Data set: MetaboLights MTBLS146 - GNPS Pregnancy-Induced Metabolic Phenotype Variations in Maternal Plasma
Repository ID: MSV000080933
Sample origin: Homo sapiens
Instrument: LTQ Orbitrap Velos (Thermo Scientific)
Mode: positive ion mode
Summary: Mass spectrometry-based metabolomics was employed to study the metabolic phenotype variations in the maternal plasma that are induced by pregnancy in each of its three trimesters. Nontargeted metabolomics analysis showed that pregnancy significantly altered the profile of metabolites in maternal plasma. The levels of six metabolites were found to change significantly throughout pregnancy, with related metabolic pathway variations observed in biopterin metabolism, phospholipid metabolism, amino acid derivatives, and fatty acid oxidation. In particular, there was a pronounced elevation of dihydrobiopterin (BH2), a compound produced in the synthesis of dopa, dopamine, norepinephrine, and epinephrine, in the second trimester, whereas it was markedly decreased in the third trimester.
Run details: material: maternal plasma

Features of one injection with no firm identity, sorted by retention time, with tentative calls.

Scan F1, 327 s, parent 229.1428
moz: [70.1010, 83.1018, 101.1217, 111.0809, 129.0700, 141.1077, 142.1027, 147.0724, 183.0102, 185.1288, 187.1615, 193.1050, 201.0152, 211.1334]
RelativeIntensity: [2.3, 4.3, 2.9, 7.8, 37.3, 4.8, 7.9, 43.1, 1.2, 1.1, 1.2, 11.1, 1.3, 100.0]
C12H21O4+; most likely C12H20O4 as [M+H]+. No structure assigned.
Annotated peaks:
m/z 211.1334 C12H19O3+ (H2O lost)
m/z 129.0700 C10H9+
m/z 111.0809 C7H11O+

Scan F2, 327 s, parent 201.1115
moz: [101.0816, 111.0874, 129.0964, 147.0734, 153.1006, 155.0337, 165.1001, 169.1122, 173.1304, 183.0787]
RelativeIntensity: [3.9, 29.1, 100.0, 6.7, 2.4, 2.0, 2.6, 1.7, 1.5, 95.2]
Tentative composition C10H17O4+. This scan alone may not settle the call. Much of the strong signal is not assigned to this ion.

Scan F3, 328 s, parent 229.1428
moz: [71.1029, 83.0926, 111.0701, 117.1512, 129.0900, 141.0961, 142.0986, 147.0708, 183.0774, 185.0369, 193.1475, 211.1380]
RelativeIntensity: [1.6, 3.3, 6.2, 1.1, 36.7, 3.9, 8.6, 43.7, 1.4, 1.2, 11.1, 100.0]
Composition C12H21O4+; not identified further. This scan alone may not settle the call. Much of the strong signal is not assigned to this ion.
